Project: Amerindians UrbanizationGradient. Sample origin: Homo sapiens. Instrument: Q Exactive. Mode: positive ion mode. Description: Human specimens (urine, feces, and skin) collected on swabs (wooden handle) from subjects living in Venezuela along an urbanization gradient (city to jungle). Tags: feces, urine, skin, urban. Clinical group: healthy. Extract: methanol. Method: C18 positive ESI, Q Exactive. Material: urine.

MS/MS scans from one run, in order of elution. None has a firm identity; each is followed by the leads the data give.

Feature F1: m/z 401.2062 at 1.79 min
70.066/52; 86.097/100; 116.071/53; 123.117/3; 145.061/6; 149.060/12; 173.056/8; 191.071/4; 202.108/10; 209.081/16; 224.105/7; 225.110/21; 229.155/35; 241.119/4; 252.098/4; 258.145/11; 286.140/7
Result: Likely formula C17H28N4O7 ([M+H]+, ion C17H29N4O7+).
Peak formulas, by exact mass: 286.140: C12H20N3O5+; 258.145: C11H20N3O4+; 252.098: C11H14N3O4+; 229.155: C11H21N2O3+; 225.110: C10H15N3O3+•; 209.081: C11H13O4+; 202.108: C9H16NO4+; 173.056: C6H9N2O4+; 149.060: C9H9O2+; 145.061: C5H9N2O3+; 116.071: C5H10NO2+; 86.097: C5H12N+; 70.066: C4H8N+

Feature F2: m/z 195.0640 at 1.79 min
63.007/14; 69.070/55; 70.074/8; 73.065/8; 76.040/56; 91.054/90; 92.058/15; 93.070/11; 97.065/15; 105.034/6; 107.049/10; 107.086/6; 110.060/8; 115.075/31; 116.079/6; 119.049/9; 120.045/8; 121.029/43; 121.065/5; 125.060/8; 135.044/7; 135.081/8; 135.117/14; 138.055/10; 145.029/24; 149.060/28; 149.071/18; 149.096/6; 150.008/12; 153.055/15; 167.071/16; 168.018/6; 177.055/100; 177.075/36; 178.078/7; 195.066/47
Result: Likely formula C10H10O4 ([M+H]+, ion C10H11O4+).
Peak formulas, by exact mass: 195.066: precursor; 177.055: C10H9O3+ loss of H2O; 167.071: C9H11O3+ loss of CO; 153.055: C8H9O3+ loss of C2H2O; 149.060: C9H9O2+ loss of CH2O2; 145.029: C9H5O2+ loss of CH6O2; 135.044: C8H7O2+ loss of C2H4O2; 125.060: C7H9O2+ loss of C3H2O2; 121.065: C8H9O+ loss of C2H2O3; 121.029: C7H5O2+ loss of C3H6O2; 119.049: C8H7O+ loss of C2H4O3; 107.086: C8H11+ loss of C2O4; 107.049: C7H7O+ loss of C3H4O3; 105.034: C7H5O+ loss of C3H6O3; 97.065: C6H9O+ loss of C4H2O3; 93.070: C7H9+; 91.054: C7H7+; 63.007: CH3O3+

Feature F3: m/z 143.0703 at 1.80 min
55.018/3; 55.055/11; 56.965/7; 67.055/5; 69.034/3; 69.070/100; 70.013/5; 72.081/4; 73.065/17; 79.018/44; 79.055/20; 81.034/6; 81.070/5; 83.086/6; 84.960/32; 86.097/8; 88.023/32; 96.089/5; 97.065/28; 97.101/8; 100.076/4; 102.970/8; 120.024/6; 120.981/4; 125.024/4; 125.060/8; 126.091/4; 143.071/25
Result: Likely formula C7H10O3 ([M+H]+, ion C7H11O3+).
Peak formulas, by exact mass: 143.071: precursor; 125.060: C7H9O2+ loss of H2O; 97.065: C6H9O+ loss of CH2O2; 81.070: C6H9+ loss of CH2O3; 81.034: C5H5O+ loss of C2H6O2; 79.055: C6H7+ loss of CH2O2 + H2O; 79.018: C5H3O+ loss of C2H8O2; 73.065: C4H9O+ loss of C3H2O2; 69.070: C5H9+ loss of C2H2O3; 67.055: C5H7+ loss of C2H4O3; 55.055: C4H7+ loss of C3H4O3

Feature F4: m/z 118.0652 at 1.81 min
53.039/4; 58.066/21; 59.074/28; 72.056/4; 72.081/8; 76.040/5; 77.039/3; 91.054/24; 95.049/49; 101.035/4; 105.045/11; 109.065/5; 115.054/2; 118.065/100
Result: The ion is C8H8N+.

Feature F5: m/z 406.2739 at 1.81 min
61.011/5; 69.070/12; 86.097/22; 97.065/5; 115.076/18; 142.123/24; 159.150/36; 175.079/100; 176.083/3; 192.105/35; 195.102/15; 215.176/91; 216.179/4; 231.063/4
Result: Fragments with one fitting formula: 86.097 C5H12N+, 69.070 C5H9+. Candidate ion formulas, none certain: C19H40N3O4S+ 0.34. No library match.

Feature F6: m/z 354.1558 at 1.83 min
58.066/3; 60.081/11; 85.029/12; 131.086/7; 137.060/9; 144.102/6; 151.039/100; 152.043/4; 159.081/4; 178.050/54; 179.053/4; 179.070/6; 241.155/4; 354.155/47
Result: Likely formula C17H23NO7 ([M+H]+, ion C17H24NO7+).
Structure candidates for C17H23NO7 [M+H]+, most likely first: COc1cc(C(=O)CC(=O)OC(CC(=O)[O-])C[N+](C)(C)C)ccc1O (in silico) (0.19); none of these (0.81)
Peak formulas, by exact mass: 354.155: precursor; 179.070: C10H11O3+; 178.050: C9H8NO3+; 159.081: C11H11O+; 151.039: C8H7O3+; 144.102: C7H14NO2+; 137.060: C8H9O2+; 131.086: C10H11+; 85.029: C4H5O2+; 60.081: C3H10N+

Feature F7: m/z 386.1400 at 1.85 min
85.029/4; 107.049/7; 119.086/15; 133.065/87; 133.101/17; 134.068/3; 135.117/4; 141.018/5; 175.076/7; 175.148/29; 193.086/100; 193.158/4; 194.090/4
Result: Fragments with one fitting formula: 133.101 C10H13+, 119.086 C9H11+. Candidate ion formulas, none certain: C21H21FNO5+ 0.22. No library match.

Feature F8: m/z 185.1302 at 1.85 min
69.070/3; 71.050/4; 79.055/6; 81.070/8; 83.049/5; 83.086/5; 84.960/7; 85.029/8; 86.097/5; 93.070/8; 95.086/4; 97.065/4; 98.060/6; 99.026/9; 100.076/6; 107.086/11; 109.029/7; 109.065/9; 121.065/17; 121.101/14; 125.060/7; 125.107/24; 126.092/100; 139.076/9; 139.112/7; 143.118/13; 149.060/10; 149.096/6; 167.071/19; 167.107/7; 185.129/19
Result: Fragments with one fitting formula: 125.107 C7H13N2+, 121.101 C9H13+, 107.086 C8H11+, 93.070 C7H9+, 85.029 C4H5O2+, 81.070 C6H9+, 79.055 C6H7+. Formula: undetermined. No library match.

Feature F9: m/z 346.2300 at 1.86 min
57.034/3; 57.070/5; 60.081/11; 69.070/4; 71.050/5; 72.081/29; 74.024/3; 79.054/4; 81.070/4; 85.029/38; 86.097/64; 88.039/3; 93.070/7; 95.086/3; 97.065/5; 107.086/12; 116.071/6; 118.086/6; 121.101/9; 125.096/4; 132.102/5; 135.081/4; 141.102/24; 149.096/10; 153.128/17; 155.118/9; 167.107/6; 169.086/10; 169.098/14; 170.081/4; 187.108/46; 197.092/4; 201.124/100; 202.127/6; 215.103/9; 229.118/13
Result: Fragments with one fitting formula: 121.101 C9H13+, 118.086 C5H12NO2+, 116.071 C5H10NO2+, 107.086 C8H11+, 93.070 C7H9+, 86.097 C5H12N+, 85.029 C4H5O2+, 72.081 C4H10N+, 71.050 C4H7O+, 60.081 C3H10N+. Formula: undetermined. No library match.

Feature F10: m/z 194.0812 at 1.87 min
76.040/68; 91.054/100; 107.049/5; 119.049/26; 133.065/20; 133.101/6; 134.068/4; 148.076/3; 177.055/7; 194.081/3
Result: [M+H]+ of C10H11NO3, probably Phenylacetylglycine, O=C(O)CNC(=O)Cc1ccccc1. Likely class: Carboxylic acids and derivatives.
Structure candidates for C10H11NO3 [M+H]+, most likely first: Phenylacetylglycine, O=C(O)CNC(=O)Cc1ccccc1 (0.88); none of these (0.12)
Peak formulas, by exact mass: 194.081: precursor; 177.055: C10H9O3+ loss of NH3; 133.065: C9H9O+ loss of CH3NO2; 119.049: C8H7O+ from *C(=O)Cc1ccccc1; 107.049: C7H7O+ loss of C3H5NO2; 91.054: C7H7+ benzyl/tropylium; 76.040: C2H6NO2+

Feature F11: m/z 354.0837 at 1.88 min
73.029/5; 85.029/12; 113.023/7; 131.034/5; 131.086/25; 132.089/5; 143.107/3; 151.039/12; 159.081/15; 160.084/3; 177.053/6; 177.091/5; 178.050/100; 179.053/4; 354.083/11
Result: Likely formula C15H15NO9 ([M+H]+, ion C15H16NO9+). Likely class: Organooxygen compounds.
Peak formulas, by exact mass: 354.083: precursor; 178.050: C9H8NO3+; 177.091: C11H13O2+; 159.081: C11H11O+; 151.039: C8H7O3+; 131.086: C10H11+; 131.034: C5H7O4+; 113.023: C5H5O3+; 85.029: C4H5O2+; 73.029: C3H5O2+

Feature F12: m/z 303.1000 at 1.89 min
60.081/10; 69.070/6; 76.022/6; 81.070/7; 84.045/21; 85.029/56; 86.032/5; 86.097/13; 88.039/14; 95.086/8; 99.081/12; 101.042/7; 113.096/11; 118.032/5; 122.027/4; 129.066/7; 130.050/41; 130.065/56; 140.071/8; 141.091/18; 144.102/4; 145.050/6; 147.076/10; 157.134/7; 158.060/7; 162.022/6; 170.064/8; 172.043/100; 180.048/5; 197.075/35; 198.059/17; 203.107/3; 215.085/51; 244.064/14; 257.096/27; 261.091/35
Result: Likely formula C12H18N2O5S ([M+H]+, ion C12H19N2O5S+). Likely class: Carboxylic acids and derivatives.
Peak formulas, by exact mass: 261.091: C10H17N2O4S+ loss of C2H2O; 257.096: C11H17N2O3S+ loss of CH2O2; 244.064: C10H14NO4S+ loss of C2H5NO; 215.085: C9H15N2O2S+ loss of C3H4O3; 198.059: C9H12NO2S+; 197.075: C9H13N2OS+; 180.048: C9H10NOS+; 172.043: C7H10NO2S+; 170.064: C8H12NOS+; 162.022: C5H8NO3S+; 158.060: C10H8NO+; 157.134: C8H17N2O+; 147.076: C5H11N2O3+; 145.050: C6H9O4+; 141.091: C8H13O2+; 140.071: C7H10NO2+; 130.065: C9H8N+; 130.050: C5H8NO3+; 129.066: C5H9N2O2+; 118.032: C4H8NOS+; 113.096: C7H13O+; 101.042: C5H9S+; 99.081: C6H11O+; 95.086: C7H11+; 88.039: C3H6NO2+; 86.097: C5H12N+; 85.029: C4H5O2+; 84.045: C4H6NO+; 81.070: C6H9+; 76.022: C2H6NS+; 69.070: C5H9+; 60.081: C3H10N+

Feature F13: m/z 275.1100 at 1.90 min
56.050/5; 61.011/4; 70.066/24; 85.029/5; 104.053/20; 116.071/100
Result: Fragments with one fitting formula: 116.071 C5H10NO2+, 70.066 C4H8N+, 56.050 C3H6N+. Formula: undetermined. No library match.

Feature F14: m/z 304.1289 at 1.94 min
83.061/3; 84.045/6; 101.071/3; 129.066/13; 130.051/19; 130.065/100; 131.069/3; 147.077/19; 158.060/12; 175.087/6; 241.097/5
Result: [M+H]+ of C15H17N3O4, probably indol-3-ylacetylglutamine, NC(=O)CCC(NC(=O)Cc1c[nH]c2ccccc12)C(=O)O. Likely class: Carboxylic acids and derivatives.
Structure candidates for C15H17N3O4 [M+H]+, most likely first: indol-3-ylacetylglutamine, NC(=O)CCC(NC(=O)Cc1c[nH]c2ccccc12)C(=O)O (0.72); none of these (0.28)
Peak formulas, by exact mass: 241.097: C14H13N2O2+ loss of CH5NO2; 175.087: C10H11N2O+ from *NC(=O)Cc1c[nH]c2ccccc12; 158.060: C10H8NO+ from *C(=O)Cc1c[nH]c2ccccc12; 147.077: C5H11N2O3+ from *NC(CCC(N)=O)C(=O)O; 130.065: C9H8N+ indolylmethyl (quinolinium); 130.051: C5H8NO3+ from *C(CCC(N)=O)C(=O)O; 129.066: C5H9N2O2+; 84.045: C4H6NO+

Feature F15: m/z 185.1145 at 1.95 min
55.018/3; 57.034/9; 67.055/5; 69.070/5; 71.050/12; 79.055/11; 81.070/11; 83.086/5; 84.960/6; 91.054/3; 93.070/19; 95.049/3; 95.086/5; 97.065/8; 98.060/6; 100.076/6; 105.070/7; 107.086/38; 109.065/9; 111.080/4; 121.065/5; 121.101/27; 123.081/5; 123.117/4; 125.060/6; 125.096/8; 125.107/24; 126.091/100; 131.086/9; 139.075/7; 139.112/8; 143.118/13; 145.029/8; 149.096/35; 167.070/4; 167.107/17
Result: The ion is C10H17O3+.
Peak formulas, by exact mass: 167.107: C10H15O2+ loss of H2O; 149.096: C10H13O+ loss of 2 H2O; 139.112: C9H15O+ loss of CH2O2; 139.075: C8H11O2+ loss of C2H6O; 131.086: C10H11+ loss of 3 H2O; 125.096: C8H13O+ loss of C2H4O2; 125.060: C7H9O2+ loss of C3H8O; 123.117: C9H15+ loss of CH2O3; 123.081: C8H11O+ loss of C2H6O2; 121.101: C9H13+ loss of CH2O2 + H2O; 121.065: C8H9O+ loss of C2H8O2; 109.065: C7H9O+ loss of C3H8O2; 107.086: C8H11+ loss of C2H6O3; 105.070: C8H9+ loss of C2H8O3; 97.065: C6H9O+ loss of C4H8O2; 95.086: C7H11+ loss of C3H6O3; 93.070: C7H9+ loss of C3H8O3; 83.086: C6H11+; 81.070: C6H9+; 79.055: C6H7+; 71.050: C4H7O+; 69.070: C5H9+; 67.055: C5H7+; 57.034: C3H5O+
